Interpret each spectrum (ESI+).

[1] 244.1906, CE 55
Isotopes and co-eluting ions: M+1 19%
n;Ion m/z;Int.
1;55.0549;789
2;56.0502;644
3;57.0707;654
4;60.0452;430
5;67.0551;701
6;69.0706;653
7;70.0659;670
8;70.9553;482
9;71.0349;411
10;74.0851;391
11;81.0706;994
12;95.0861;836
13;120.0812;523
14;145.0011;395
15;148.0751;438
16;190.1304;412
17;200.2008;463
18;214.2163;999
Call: Best ion formula, uncertain: C13H26NO3+. Retention time: 835 s.
Assigned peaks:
- m/z 55.0549 C4H7+ (C9H19NO3 lost)
- m/z 56.0502 C3H6N+ (C10H20O3 lost)
- m/z 57.0707 C4H9+ (C9H17NO3 lost)
- m/z 60.0452 C2H6NO+ (C11H20O2 lost)
- m/z 67.0551 C5H7+ (C8H19NO3 lost)
- m/z 69.0706 C5H9+ (C8H17NO3 lost)
- m/z 70.0659 C4H8N+ (C9H18O3 lost)
- m/z 81.0706 C6H9+ (C7H17NO3 lost)
- m/z 95.0861 C7H11+ (C6H15NO3 lost)
- m/z 120.0812 C8H10N+ (C5H16O3 lost)

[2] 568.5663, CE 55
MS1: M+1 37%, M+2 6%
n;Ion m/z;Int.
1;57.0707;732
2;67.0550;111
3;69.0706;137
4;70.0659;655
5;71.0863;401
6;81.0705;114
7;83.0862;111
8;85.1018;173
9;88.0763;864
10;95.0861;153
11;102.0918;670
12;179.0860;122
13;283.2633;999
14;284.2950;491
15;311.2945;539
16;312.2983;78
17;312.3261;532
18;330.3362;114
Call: Composition C36H74NO3+; not identified further. Retention time: 836 s.
Assigned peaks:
- m/z 57.0707 C4H9+
- m/z 67.0550 C5H7+
- m/z 69.0706 C5H9+
- m/z 71.0863 C5H11+
- m/z 81.0705 C6H9+
- m/z 83.0862 C6H11+
- m/z 85.1018 C6H13+
- m/z 95.0861 C7H11+

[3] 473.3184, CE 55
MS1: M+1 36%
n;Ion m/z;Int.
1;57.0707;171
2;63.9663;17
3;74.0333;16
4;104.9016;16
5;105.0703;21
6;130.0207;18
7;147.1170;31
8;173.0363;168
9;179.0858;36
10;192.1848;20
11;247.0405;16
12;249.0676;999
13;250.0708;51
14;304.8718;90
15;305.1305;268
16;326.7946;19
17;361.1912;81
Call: C29H46O3P+; most likely C29H45O3P as [M+H]+. No structure assigned. Retention time: 837 s.

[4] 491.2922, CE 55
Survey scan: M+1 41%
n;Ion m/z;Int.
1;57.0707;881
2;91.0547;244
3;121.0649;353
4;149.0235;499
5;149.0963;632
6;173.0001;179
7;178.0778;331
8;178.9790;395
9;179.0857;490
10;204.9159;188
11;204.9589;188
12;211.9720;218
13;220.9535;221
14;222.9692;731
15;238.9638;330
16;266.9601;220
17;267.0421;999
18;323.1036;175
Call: C28H44O5P+; most likely C28H43O5P as [M+H]+. No structure assigned. A better scan would help confirm this. Retention time: 837 s.
Assigned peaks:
- m/z 57.0707 C4H9+
- m/z 91.0547 C7H7+
- m/z 121.0649 C8H9O+
- m/z 149.0963 C10H13O+
- m/z 173.0001 C6H6O4P+
- m/z 178.0778 C14H10+•
- m/z 179.0857 C14H11+
- m/z 267.0421 C12H12O5P+

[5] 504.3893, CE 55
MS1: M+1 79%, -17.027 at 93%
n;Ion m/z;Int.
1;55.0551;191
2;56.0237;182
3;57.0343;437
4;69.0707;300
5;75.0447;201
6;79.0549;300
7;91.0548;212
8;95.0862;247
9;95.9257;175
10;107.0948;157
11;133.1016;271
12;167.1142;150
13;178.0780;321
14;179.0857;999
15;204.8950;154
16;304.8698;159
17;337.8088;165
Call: Fragments with one fitting formula: 133.1016 C10H13+, 95.0862 C7H11+, 91.0548 C7H7+, 79.0549 C6H7+, 75.0447 C3H7O2+. Commonly read as 91.0548 (benzyl or tropylium), though other structures fit. Retention time: 838 s.

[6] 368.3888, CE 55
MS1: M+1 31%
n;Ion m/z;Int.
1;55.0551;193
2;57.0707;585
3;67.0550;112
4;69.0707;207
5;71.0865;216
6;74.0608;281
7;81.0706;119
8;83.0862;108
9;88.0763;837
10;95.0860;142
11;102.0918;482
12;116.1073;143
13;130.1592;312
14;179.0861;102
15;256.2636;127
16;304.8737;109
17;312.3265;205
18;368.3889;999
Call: Tentatively N-dodecyldodecanamide, CCCCCCCCCCCCNC(=O)CCCCCCCCCCC or a related isomer (C24H49NO, [M+H]+). Likely class: Fatty Acyls. Retention time: 839 s.
Assigned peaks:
- m/z 55.0551 C4H7+
- m/z 57.0707 C4H9+
- m/z 67.0550 C5H7+
- m/z 69.0707 C5H9+
- m/z 71.0865 C5H11+
- m/z 74.0608 C3H8NO+
- m/z 81.0706 C6H9+
- m/z 83.0862 C6H11+
- m/z 88.0763 C4H10NO+
- m/z 95.0860 C7H11+
- m/z 102.0918 C5H12NO+
- m/z 116.1073 C6H14NO+
- m/z 130.1592 C8H20N+
- m/z 368.3889 C24H50NO+ precursor

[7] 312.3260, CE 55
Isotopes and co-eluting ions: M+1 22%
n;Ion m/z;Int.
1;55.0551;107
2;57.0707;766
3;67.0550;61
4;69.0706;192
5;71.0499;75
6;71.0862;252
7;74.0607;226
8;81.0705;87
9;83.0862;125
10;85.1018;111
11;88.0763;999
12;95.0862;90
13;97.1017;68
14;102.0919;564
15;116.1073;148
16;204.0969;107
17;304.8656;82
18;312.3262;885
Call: Tentatively Icosanamide, CCCCCCCCCCCCCCCCCCCC(N)=O or a related isomer (C20H41NO, [M+H]+). Retention time: 839 s.
Assigned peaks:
- m/z 55.0551 C4H7+
- m/z 57.0707 C4H9+
- m/z 67.0550 C5H7+
- m/z 69.0706 C5H9+
- m/z 71.0499 C4H7O+
- m/z 71.0862 C5H11+
- m/z 74.0607 C3H8NO+
- m/z 81.0705 C6H9+
- m/z 83.0862 C6H11+
- m/z 85.1018 C6H13+
- m/z 88.0763 C4H10NO+
- m/z 95.0862 C7H11+
- m/z 97.1017 C7H13+
- m/z 102.0919 C5H12NO+
- m/z 116.1073 C6H14NO+ (C14H28 lost)
- m/z 312.3262 C20H42NO+ precursor
Possible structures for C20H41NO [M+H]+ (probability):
- Icosanamide, CCCCCCCCCCCCCCCCCCCC(N)=O (35%)
- not listed (65%)

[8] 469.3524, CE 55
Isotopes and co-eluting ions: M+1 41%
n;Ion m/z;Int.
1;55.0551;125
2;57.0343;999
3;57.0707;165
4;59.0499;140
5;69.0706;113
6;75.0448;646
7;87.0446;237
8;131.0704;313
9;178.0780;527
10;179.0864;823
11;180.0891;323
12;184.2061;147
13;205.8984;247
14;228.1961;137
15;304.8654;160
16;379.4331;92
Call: Fragments with one fitting formula: 131.0704 C6H11O3+, 87.0446 C4H7O2+, 75.0448 C3H7O2+, 69.0706 C5H9+, 59.0499 C3H7O+. Retention time: 840 s.

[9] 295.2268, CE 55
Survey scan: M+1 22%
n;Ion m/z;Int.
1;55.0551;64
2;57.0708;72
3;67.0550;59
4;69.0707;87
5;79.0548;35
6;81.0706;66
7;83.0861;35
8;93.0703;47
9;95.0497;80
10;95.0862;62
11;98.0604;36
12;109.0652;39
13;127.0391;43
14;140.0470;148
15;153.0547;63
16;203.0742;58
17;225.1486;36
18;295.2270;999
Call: Fragments with one fitting formula: 127.0391 C6H7O3+, 109.0652 C7H9O+, 95.0862 C7H11+, 95.0497 C6H7O+, 93.0703 C7H9+, 83.0861 C6H11+, 81.0706 C6H9+, 79.0548 C6H7+, 69.0707 C5H9+, 67.0550 C5H7+. Retention time: 842 s.

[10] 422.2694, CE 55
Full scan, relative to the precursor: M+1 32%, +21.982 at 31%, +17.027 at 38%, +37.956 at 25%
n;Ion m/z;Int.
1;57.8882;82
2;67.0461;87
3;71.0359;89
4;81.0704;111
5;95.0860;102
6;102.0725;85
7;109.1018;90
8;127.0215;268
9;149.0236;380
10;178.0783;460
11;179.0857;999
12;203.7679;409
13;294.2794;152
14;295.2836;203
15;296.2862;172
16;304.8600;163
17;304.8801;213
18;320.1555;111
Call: Best ion formula, uncertain: C27H36NO3+. A better scan would help confirm this. Retention time: 842 s.
Assigned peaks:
- m/z 81.0704 C6H9+
- m/z 95.0860 C7H11+
- m/z 109.1018 C8H13+
- m/z 149.0236 C8H5O3+
- m/z 178.0783 C14H10+•
- m/z 179.0857 C14H11+

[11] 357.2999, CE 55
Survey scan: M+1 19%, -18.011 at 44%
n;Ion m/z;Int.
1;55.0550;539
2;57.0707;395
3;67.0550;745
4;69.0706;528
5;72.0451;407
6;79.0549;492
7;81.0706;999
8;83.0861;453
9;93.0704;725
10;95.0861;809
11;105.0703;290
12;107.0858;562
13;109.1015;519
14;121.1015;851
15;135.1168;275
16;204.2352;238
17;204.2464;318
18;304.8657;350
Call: Likely the lipid MG 18:1 (C21H40O4, [M+H]+). Retention time: 843 s.
Assigned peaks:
- m/z 55.0550 C4H7+
- m/z 57.0707 C4H9+
- m/z 67.0550 C5H7+
- m/z 69.0706 C5H9+
- m/z 79.0549 C6H7+
- m/z 81.0706 C6H9+
- m/z 83.0861 C6H11+
- m/z 93.0704 C7H9+
- m/z 95.0861 C7H11+
- m/z 105.0703 C8H9+
- m/z 107.0858 C8H11+
- m/z 109.1015 C8H13+
- m/z 121.1015 C9H13+
- m/z 135.1168 C10H15+

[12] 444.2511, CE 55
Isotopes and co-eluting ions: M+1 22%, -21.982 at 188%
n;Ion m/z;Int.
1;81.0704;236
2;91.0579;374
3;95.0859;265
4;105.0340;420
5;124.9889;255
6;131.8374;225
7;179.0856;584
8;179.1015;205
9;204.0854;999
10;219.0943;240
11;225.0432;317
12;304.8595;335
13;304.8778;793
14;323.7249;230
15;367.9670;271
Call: Best ion formula, uncertain: C27H35NNaO3+. This ion alone may not settle the call. Some main peaks are unassigned, so the spectrum may be mixed. Retention time: 844 s.

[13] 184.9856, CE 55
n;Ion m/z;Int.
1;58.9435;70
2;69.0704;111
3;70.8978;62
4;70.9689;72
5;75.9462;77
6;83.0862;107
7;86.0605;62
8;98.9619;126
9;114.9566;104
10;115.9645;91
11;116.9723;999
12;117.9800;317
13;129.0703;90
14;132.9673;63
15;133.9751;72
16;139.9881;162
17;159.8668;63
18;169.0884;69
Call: Likely inorganic or metal-containing ion. Retention time: 846 s.

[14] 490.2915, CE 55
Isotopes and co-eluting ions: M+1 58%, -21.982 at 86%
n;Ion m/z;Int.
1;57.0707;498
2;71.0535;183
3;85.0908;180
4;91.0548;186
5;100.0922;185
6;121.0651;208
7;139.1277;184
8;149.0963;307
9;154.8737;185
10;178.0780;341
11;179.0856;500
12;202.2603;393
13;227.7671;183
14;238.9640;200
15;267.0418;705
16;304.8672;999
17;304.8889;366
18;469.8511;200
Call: Best ion formula, uncertain: C29H41NNaO4+. This ion alone may not settle the call. Some main peaks are unassigned, so the spectrum may be mixed. Retention time: 846 s.

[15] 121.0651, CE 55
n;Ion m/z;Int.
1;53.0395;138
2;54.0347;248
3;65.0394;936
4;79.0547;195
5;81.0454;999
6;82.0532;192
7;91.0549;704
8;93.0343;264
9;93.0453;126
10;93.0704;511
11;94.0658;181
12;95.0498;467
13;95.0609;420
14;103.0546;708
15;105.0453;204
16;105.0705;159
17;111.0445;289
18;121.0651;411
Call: Composition C8H9O+; not identified further. May be an in-source fragment. The spectrum may be mixed. Retention time: 847 s.
Assigned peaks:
- m/z 53.0395 C4H5+ (C4H4O lost)
- m/z 65.0394 C5H5+ (C3H4O lost)
- m/z 79.0547 C6H7+ (C2H2O lost)
- m/z 91.0549 C7H7+ (CH2O lost)
- m/z 93.0343 C6H5O+ (C2H4 lost)
- m/z 93.0704 C7H9+ (CO lost)
- m/z 95.0498 C6H7O+ (C2H2 lost)
- m/z 103.0546 C8H7+ (H2O lost)
- m/z 121.0651 C8H9O+ precursor

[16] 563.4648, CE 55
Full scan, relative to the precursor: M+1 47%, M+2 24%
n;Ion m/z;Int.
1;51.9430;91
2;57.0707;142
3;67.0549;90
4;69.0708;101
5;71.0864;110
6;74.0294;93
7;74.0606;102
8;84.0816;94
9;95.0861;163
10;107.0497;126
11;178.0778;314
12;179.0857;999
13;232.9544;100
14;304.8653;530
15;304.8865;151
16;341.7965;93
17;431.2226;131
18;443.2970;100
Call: Fragments with one fitting formula: 107.0497 C7H7O+, 95.0861 C7H11+, 84.0816 C5H10N+, 74.0606 C3H8NO+, 67.0549 C5H7+. Retention time: 849 s.

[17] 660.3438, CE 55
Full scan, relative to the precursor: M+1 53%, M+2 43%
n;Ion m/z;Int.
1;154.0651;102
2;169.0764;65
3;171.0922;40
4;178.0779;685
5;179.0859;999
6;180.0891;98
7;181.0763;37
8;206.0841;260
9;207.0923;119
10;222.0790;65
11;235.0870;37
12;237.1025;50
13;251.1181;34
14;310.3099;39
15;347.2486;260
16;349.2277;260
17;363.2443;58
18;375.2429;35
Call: No annotation. Retention time: 849 s.

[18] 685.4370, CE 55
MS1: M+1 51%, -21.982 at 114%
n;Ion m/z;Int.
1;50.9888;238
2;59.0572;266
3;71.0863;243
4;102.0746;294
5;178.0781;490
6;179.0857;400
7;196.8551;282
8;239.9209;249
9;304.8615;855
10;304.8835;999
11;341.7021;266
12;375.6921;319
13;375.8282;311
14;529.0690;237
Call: Composition C42H63NaO4P+; not identified further. This ion alone may not settle the call. Some main peaks are unassigned, so the spectrum may be mixed. Retention time: 851 s.

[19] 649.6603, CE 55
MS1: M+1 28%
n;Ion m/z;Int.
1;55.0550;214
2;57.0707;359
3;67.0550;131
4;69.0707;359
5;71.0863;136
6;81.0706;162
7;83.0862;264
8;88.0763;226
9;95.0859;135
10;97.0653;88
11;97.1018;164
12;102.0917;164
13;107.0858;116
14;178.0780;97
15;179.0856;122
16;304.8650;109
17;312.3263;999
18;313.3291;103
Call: Fragments with one fitting formula: 107.0858 C8H11+, 102.0917 C5H12NO+, 97.1018 C7H13+, 97.0653 C6H9O+, 95.0859 C7H11+, 88.0763 C4H10NO+, 83.0862 C6H11+, 81.0706 C6H9+, 71.0863 C5H11+, 67.0550 C5H7+. Retention time: 854 s.

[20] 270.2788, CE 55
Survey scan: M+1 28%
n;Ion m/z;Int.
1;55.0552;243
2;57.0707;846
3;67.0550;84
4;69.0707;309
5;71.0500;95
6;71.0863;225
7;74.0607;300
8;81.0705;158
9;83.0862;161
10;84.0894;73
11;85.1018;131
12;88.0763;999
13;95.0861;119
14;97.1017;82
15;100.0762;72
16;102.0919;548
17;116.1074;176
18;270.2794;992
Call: Tentatively Heptadecanamide, CCCCCCCCCCCCCCCCC(N)=O or a related isomer (C17H35NO, [M+H]+). Retention time: 859 s.
Assigned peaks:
- m/z 55.0552 C4H7+
- m/z 57.0707 C4H9+
- m/z 67.0550 C5H7+
- m/z 69.0707 C5H9+
- m/z 71.0500 C4H7O+ (C13H29N lost)
- m/z 71.0863 C5H11+ (C12H25NO lost)
- m/z 74.0607 C3H8NO+ (C14H28 lost)
- m/z 81.0705 C6H9+ (C11H27NO lost)
- m/z 83.0862 C6H11+ (C11H25NO lost)
- m/z 85.1018 C6H13+ (C11H23NO lost)
- m/z 88.0763 C4H10NO+ (C13H26 lost)
- m/z 95.0861 C7H11+ (C10H25NO lost)
- m/z 97.1017 C7H13+ (C10H23NO lost)
- m/z 100.0762 C5H10NO+ (C12H26 lost)
- m/z 102.0919 C5H12NO+ (C12H24 lost)
- m/z 116.1074 C6H14NO+ (C11H22 lost)
- m/z 270.2794 C17H36NO+ precursor
Possible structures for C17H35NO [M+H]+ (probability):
- Heptadecanamide, CCCCCCCCCCCCCCCCC(N)=O (56%)
- not listed (44%)

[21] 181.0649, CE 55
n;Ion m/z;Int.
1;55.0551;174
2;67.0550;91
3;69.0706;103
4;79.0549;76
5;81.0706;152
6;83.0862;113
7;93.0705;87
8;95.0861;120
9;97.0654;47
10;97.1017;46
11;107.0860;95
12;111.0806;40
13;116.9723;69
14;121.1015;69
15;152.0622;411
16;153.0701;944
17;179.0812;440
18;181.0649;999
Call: Best ion formula, uncertain: C13H9O+. This spectrum alone may not be enough to confirm it. Retention time: 861 s.
Assigned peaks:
- m/z 152.0622 C12H8+•
- m/z 153.0701 C12H9+ (CO lost)
- m/z 181.0649 C13H9O+ precursor
Possible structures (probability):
- Fluorenone, O=C1c2ccccc2-c2ccccc21 as [M+H]+ (20%)
- 2-phenylbenzoic acid, O=C(O)c1ccccc1-c1ccccc1 as [M+H-H2O]+ (3%)
- not listed (77%)

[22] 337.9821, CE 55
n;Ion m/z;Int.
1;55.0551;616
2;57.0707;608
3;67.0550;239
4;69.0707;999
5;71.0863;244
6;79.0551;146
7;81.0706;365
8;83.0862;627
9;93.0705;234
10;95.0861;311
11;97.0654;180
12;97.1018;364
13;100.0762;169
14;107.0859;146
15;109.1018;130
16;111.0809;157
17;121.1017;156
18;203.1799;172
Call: Fragments with one fitting formula: 121.1017 C9H13+, 111.0809 C7H11O+, 109.1018 C8H13+, 107.0859 C8H11+, 100.0762 C5H10NO+, 97.1018 C7H13+, 97.0654 C6H9O+, 95.0861 C7H11+, 93.0705 C7H9+, 83.0862 C6H11+, 81.0706 C6H9+, 79.0551 C6H7+, 71.0863 C5H11+, 69.0707 C5H9+, 67.0550 C5H7+. The spectrum may be mixed. Retention time: 863 s.

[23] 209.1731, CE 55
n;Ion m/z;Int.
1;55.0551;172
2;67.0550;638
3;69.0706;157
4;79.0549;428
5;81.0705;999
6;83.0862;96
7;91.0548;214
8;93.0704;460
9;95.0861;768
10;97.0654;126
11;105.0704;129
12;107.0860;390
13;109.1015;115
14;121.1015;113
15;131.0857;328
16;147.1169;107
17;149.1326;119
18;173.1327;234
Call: Composition C13H22NO+; not identified further. The selected precursor is its M+1 isotope peak. The spectrum may be mixed. Retention time: 864 s.

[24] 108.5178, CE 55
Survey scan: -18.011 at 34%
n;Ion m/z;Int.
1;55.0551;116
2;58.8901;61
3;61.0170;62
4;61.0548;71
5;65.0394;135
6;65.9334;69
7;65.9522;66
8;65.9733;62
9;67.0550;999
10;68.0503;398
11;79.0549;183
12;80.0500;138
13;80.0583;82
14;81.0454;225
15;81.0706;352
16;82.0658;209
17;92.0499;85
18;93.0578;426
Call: No annotation. Retention time: 864 s.

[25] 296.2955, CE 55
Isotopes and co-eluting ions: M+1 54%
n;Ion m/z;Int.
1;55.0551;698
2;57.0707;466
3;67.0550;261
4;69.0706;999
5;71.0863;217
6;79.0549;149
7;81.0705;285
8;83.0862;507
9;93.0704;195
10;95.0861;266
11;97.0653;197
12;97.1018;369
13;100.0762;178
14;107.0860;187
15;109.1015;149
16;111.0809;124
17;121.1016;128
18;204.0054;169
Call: Fragments with one fitting formula: 111.0809 C7H11O+, 109.1015 C8H13+, 100.0762 C5H10NO+, 97.1018 C7H13+, 97.0653 C6H9O+, 95.0861 C7H11+, 93.0704 C7H9+, 83.0862 C6H11+, 81.0705 C6H9+, 79.0549 C6H7+, 71.0863 C5H11+, 69.0706 C5H9+, 67.0550 C5H7+. Retention time: 865 s.

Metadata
Sample origin: Bacteroides fragilis
Instrument: Thermo Q-Exactive HF
Study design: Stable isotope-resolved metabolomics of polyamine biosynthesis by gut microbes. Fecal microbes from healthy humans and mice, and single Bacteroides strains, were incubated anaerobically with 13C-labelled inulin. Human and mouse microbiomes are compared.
Method: Fmoc-derivatization-LC-HRMS
Time: 24 h
Strain: ATCC 25285
Treatment: 13C-labelled inulin tracer
Material: microbial cells
Data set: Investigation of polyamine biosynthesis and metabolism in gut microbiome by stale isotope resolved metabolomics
